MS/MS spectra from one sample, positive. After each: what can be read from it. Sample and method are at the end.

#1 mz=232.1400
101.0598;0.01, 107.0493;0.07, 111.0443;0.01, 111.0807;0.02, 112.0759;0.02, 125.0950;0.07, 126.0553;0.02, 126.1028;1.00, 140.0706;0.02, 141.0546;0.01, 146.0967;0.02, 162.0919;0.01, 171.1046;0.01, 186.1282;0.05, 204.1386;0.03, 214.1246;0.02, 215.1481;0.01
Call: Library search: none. Tentative formulas, best first: C8H18N5O3+, score 0.11. Small ions: 126.1028 C6H12N3+. RT 160 s.

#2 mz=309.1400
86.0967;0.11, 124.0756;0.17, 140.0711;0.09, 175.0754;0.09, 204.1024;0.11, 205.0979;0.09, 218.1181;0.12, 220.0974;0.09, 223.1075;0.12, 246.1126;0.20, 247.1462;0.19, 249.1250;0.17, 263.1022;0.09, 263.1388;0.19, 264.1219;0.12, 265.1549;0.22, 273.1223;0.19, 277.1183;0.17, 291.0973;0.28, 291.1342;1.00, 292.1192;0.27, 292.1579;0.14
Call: Reads as metal adduct ion. RT 163 s.

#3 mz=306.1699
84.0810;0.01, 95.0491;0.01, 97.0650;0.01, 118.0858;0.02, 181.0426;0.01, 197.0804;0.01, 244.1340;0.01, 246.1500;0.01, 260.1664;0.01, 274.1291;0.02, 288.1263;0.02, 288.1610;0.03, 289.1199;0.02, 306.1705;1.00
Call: Ion formula probably C17H24NO4+. This scan alone may not settle the call. RT 148 s.

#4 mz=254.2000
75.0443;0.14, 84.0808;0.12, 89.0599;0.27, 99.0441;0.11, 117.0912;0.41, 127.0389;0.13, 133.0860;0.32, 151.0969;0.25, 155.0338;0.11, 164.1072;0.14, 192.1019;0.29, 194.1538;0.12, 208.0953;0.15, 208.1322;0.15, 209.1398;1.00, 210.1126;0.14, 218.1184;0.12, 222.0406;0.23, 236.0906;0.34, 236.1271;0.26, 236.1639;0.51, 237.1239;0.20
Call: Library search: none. Formula: undetermined. RT 148 s.

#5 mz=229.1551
81.0700;0.01, 86.0966;0.51 <C5H12N+ (C6H9NO3 lost)>, 95.0494;0.01, 95.0857;0.02, 97.0650;0.01, 107.0857;0.01, 109.0649;0.02, 116.0708;1.00 <C5H10NO2+ (C6H11NO lost)>, 121.0648;0.01, 121.1013;0.01, 123.0807;0.01, 130.0864;0.04 <C6H12NO2+ (C5H9NO lost)>, 137.0599;0.02, 151.0757;0.01, 155.1178;0.01, 165.0550;0.02, 165.0913;0.01, 183.1147;0.02, 187.1083;0.02, 187.1522;0.02, 214.0666;0.01, 229.1561;0.12 <precursor>
Call: [M+H]+ of C11H20N2O3; a weak lead is H-Ile-Pro-OH, CCC(C)C(N)C(=O)N1CCCC1C(=O)O or something close to it. RT 155 s.
Structure candidates for C11H20N2O3 [M+H]+, most likely first: 18% H-Ile-Pro-OH, CCC(C)C(N)C(=O)N1CCCC1C(=O)O | 14% Leucylproline, CC(C)CC(N)C(=O)N1CCCC1C(=O)O | 68% other

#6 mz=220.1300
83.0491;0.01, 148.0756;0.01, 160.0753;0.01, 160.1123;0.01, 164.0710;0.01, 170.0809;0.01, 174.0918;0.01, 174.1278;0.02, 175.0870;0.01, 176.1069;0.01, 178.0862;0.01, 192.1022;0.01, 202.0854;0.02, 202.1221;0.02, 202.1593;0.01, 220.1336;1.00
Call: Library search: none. Formula: undetermined. Small ions: 83.0491 C5H7O+. RT 149 s.

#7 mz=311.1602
84.0810;0.03 <C5H10N+>, 86.0967;0.05 <C5H12N+>, 98.0601;0.03 <C5H8NO+>, 124.0762;0.05 <C7H10NO+ (C8H13NO4 lost)>, 138.0551;0.15 <C7H8NO2+ (C8H15NO3 lost)>, 156.0658;0.06 <C7H10NO3+ (C8H13NO2 lost)>, 179.1183;0.17 <C10H15N2O+ (C5H8O4 lost)>, 248.1289;0.04 <C14H18NO3+ (CH5NO2 lost)>, 249.1257;0.04, 249.1602;0.13 <C14H21N2O2+ (CH2O3 lost)>, 250.1071;0.03 <C13H16NO4+ (C2H7NO lost)>, 265.1209;0.07, 265.1498;0.04, 266.1012;0.04, 275.1385;0.12 <C15H19N2O3+ (2 H2O lost)>, 279.1021;0.04, 279.1298;0.04, 293.1134;0.18, 293.1494;0.20 <C15H21N2O4+ (H2O lost)>, 294.0980;0.04, 294.1342;0.07 <C15H20NO5+ (NH3 lost)>, 311.1609;1.00 <precursor>
Call: Ion formula probably C15H23N2O5+. RT 163 s.

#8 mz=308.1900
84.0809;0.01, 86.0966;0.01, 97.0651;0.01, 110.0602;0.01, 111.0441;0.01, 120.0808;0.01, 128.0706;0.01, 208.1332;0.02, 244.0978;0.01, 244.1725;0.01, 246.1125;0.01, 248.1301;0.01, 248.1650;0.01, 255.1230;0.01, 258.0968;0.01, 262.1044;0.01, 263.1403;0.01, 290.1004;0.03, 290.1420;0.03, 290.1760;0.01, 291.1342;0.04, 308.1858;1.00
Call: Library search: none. Formula: undetermined. Small ions: 120.0808 C8H10N+, 97.0651 C6H9O+, 86.0966 C5H12N+, 84.0809 C5H10N+. RT 157 s.

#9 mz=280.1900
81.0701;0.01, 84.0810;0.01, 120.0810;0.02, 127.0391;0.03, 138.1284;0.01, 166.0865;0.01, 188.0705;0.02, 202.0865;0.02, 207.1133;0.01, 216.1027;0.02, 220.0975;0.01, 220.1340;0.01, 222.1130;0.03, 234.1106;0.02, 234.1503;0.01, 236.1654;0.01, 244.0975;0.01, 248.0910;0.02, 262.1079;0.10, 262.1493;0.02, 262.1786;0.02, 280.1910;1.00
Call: Ion formula probably C16H26NO3+. RT 159 s.

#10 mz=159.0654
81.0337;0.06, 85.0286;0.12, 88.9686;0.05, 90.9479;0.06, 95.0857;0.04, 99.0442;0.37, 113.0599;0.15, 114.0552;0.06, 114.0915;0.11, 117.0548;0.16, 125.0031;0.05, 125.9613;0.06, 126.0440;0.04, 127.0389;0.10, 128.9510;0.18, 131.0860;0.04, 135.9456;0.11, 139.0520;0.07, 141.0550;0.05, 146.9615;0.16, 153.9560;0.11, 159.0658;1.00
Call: Composition C7H11O4+; not identified further. May be an in-source fragment. RT 147 s.

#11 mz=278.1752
97.0649;0.01 <C6H9O+ (C10H15NO2 lost)>, 110.0599;0.01 <C6H8NO+ (C10H16O2 lost)>, 125.0598;0.02 <C7H9O2+ (C9H15NO lost)>, 128.0708;0.01 <C6H10NO2+ (C10H14O lost)>, 139.0868;0.01, 158.0816;0.03 <C7H12NO3+ (C9H12 lost)>, 160.1125;0.01 <C11H14N+ (C5H10O3 lost)>, 174.0916;0.01 <C11H12NO+ (C5H12O2 lost)>, 204.1021;0.01 <C12H14NO2+ (C4H10O lost)>, 214.1596;0.01 <C15H20N+ (CH2O2 + H2O lost)>, 216.1389;0.01 <C14H18NO+ (C2H6O2 lost)>, 218.1183;0.02 <C13H16NO2+ (C3H8O lost)>, 232.0975;0.01, 232.1327;0.02 <C14H18NO2+ (C2H6O lost)>, 233.1290;0.01, 234.1476;0.02, 242.1182;0.01, 260.0893;0.02, 260.1269;0.04, 260.1663;0.04, 261.1255;0.01, 278.1753;1.00 <precursor>
Call: Likely formula C16H23NO3 ([M+H]+, ion C16H24NO3+). RT 152 s.

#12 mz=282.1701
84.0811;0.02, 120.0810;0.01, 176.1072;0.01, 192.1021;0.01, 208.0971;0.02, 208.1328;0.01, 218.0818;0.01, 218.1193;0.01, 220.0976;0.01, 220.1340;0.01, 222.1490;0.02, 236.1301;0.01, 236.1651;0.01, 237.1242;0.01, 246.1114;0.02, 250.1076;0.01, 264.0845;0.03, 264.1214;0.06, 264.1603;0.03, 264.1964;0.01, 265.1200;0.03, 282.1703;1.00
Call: Likely formula C15H23NO4 ([M+H]+, ion C15H24NO4+). RT 162 s.

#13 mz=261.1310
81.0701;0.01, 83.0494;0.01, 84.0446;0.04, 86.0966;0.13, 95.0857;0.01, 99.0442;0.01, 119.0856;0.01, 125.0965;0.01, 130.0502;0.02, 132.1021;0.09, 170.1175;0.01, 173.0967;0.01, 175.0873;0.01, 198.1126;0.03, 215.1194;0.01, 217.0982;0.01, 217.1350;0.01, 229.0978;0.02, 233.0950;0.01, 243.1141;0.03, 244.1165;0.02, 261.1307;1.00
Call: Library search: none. Formula: undetermined. Small ions: 170.1175 C9H16NO2+, 132.1021 C6H14NO2+, 125.0965 C8H13O+, 119.0856 C9H11+, 95.0857 C7H11+, 86.0966 C5H12N+, 84.0446 C4H6NO+, 83.0494 C5H7O+, 81.0701 C6H9+. RT 149 s.

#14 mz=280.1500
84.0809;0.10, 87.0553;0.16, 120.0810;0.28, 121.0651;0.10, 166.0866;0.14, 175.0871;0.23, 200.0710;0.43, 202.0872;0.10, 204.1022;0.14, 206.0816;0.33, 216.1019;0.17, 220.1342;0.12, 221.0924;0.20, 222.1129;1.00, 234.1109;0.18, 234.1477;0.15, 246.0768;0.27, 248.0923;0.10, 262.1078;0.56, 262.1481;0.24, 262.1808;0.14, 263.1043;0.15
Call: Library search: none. Formula: undetermined. Small ions: 121.0651 C8H9O+, 120.0810 C8H10N+, 87.0553 C3H7N2O+, 84.0809 C5H10N+. RT 147 s.

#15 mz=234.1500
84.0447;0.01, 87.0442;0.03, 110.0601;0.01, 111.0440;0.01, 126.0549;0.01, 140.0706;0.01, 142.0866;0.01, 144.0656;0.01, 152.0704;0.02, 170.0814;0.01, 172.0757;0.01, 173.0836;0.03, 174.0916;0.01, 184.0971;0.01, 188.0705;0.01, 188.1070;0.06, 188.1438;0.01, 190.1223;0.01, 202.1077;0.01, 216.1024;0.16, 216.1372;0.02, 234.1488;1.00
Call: Ion formula probably C14H20NO2+. RT 146 s.

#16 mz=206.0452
86.0602;0.03, 116.0529;0.02, 121.1011;0.05, 132.0446;0.05 <C8H6NO+ (C2H2O3 lost)>, 136.0759;0.01, 145.0885;0.01, 146.0600;0.05, 146.0966;0.01, 147.0635;0.01, 160.1121;0.04, 162.0917;0.01, 173.0841;0.01, 178.0501;1.00 <C9H8NO3+ (CO lost)>, 188.0707;0.02, 188.1071;0.34, 188.1421;0.02, 189.0745;0.02, 191.0258;0.01, 206.0452;0.98 <precursor>
Call: [M+H]+ of C10H7NO4; a weak lead is xanthurenic acid, O=C(O)c1cc(O)c2cccc(O)c2n1 or something close to it. This scan alone may not settle the call. RT 161 s.
Structure candidates for C10H7NO4 [M+H]+, most likely first: 22% xanthurenic acid, O=C(O)c1cc(O)c2cccc(O)c2n1 | 78% other

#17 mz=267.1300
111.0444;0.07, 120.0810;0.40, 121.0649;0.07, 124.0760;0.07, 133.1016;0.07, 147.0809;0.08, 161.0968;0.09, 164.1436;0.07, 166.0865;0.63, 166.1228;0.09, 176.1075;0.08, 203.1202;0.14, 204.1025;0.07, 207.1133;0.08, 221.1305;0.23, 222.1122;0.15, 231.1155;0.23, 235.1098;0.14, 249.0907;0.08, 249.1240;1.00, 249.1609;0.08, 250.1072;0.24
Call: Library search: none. Formula: undetermined. Small ions: 166.1228 C10H16NO+, 124.0760 C7H10NO+, 111.0444 C6H7O2+. RT 151 s.

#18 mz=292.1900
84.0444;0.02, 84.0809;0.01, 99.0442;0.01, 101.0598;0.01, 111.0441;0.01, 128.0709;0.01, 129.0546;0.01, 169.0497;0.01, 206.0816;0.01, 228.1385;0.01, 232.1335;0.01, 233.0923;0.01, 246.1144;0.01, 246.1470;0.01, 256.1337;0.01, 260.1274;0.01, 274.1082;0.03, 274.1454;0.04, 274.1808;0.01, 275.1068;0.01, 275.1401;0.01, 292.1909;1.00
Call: Ion formula probably C17H26NO3+. RT 162 s.

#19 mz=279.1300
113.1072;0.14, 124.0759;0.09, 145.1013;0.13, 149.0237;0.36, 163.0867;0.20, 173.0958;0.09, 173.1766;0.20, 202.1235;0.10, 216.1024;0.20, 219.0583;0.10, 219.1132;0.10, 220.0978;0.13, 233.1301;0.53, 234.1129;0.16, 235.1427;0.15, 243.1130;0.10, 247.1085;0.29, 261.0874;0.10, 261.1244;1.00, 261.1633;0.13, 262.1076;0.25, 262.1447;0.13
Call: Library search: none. Formula: undetermined. Small ions: 124.0759 C7H10NO+, 113.1072 C6H13N2+. RT 158 s.

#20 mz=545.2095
84.0446;0.52 <C4H6NO+>, 102.0551;0.11 <C4H8NO2+>, 122.0601;0.24 <C7H8NO+>, 130.0501;0.29 <C5H8NO3+>, 144.0658;1.00 <C6H10NO3+>, 150.0552;0.46 <C8H8NO2+>, 161.0921;0.14 <C6H13N2O3+>, 168.0657;0.42 <C8H10NO3+>, 182.0813;0.71 <C9H12NO3+>, 195.0767;0.20 <C9H11N2O3+>, 196.0610;0.22 <C9H10NO4+>, 210.0761;0.29 <C10H12NO4+>, 213.0875;0.17 <C9H13N2O4+>, 227.1030;0.31 <C10H15N2O4+>, 241.0824;0.20 <C10H13N2O5+>, 255.0981;0.38 <C11H15N2O5+>, 259.0927;0.11 <C10H15N2O6+>, 273.1084;0.22 <C11H17N2O6+>, 339.1196;0.10 <C15H19N2O7+>, 467.1781;0.15 <C20H27N4O9+ (C2H6O3 lost)>, 485.1889;0.22 <C20H29N4O10+ (C2H4O2 lost)>, 499.2040;0.11 <C21H31N4O10+ (CH2O2 lost)>
Call: Ion formula probably C22H33N4O12+. RT 150 s.

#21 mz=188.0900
84.0446;0.03, 91.0546;0.02, 96.0445;0.13 <C5H6NO+ (C3H8O3 lost)>, 100.0394;0.19 <C4H6NO2+ (C4H8O2 lost)>, 100.0758;0.09 <C5H10NO+ (C3H4O3 lost)>, 102.0915;0.09 <C5H12NO+ (C3H2O3 lost)>, 111.0442;0.02, 114.0551;0.11 <C5H8NO2+ (C3H6O2 lost)>, 115.0540;0.01, 118.0652;0.26, 128.0708;0.10 <C6H10NO2+ (C2H4O2 lost)>, 139.0394;0.02, 142.0501;0.18 <C6H8NO3+ (C2H6O lost)>, 142.0865;0.77 <C7H12NO2+ (CH2O2 lost)>, 143.0733;0.03, 144.0810;0.19, 146.0603;1.00, 146.0809;0.37 <C6H12NO3+ (C2H2O lost)>, 160.0760;0.02, 170.0608;0.09, 170.0820;0.16 <C8H12NO3+ (H2O lost)>, 188.0923;0.08 <precursor>
Call: Likely formula C8H13NO4 ([M+H]+, ion C8H14NO4+). RT 156 s.

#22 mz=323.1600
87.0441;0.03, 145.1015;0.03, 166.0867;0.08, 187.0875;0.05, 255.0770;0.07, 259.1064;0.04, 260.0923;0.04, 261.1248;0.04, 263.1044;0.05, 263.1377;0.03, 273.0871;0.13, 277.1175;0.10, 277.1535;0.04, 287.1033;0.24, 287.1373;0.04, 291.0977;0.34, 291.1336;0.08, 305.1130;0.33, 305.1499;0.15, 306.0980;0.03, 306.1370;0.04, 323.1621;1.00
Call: Ion formula probably C16H23N2O5+. This scan alone may not settle the call. RT 164 s.

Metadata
Source given for the study: environmental samples
Acquired on: Q Exactive
Study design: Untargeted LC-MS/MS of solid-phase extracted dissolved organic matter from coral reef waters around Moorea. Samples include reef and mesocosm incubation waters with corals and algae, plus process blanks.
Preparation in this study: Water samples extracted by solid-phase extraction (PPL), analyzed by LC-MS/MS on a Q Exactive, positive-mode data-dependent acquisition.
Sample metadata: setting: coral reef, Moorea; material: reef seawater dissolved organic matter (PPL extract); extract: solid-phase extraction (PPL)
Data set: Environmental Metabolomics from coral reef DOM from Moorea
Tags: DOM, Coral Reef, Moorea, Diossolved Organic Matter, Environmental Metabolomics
